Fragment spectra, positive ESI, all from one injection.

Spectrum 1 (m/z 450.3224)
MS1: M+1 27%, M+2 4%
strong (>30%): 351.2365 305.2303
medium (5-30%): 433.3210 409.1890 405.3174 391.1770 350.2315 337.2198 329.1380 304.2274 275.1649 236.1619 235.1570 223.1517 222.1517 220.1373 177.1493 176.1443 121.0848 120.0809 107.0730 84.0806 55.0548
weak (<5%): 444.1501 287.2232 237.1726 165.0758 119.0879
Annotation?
Composition C26H44NO5+; not identified further. A better scan would help confirm this. Retention 708 s. Energy setting: 32.

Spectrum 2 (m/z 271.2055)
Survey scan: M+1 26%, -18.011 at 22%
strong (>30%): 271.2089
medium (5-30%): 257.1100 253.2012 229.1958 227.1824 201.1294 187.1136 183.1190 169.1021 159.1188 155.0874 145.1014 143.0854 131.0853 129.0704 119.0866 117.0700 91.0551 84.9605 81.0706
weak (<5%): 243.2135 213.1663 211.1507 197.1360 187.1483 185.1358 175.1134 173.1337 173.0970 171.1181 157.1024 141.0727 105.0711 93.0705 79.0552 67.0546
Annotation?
Losses from the precursor: C2H2O to 229.1958. Candidate ion formulas, none certain: C19H27O+ 0.51. Under C19H27O+: fragment formulas: 229.1958 C17H25+, 187.1483 C14H19+, 173.0970 C12H13O+, 169.1021 C13H13+, 145.1014 C11H13+, 143.0854 C11H11+, 131.0853 C10H11+, 129.0704 C10H9+, 117.0700 C9H9+, 93.0705 C7H9+, 91.0551 C7H7+, 81.0706 C6H9+, 79.0552 C6H7+, 67.0546 C5H7+. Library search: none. Retention 708 s. Energy setting: 32.

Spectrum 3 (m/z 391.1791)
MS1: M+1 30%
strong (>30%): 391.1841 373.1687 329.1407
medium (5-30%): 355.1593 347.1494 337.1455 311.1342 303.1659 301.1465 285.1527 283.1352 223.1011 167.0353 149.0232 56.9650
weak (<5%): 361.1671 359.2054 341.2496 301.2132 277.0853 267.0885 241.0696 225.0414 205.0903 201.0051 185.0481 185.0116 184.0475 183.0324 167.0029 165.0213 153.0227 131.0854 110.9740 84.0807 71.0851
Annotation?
Losses from the precursor: H2O to 373.1687, 2 H2O to 355.1593. No confident formula. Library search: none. Retention 708 s. Energy setting: 32.

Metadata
Organism or sample type: Homo sapiens
MS platform: Thermo Q Exactive HF-X Orbitrap
Clinical group: normal semen quality
Birth outcome: Live birth
Material: seminal plasma
Sample: chromatography: Reversed phase; Acquity UPLC HSS T3 C18 (100 x 2.1mm, 1.8um); seminal quality: NSQ
Study: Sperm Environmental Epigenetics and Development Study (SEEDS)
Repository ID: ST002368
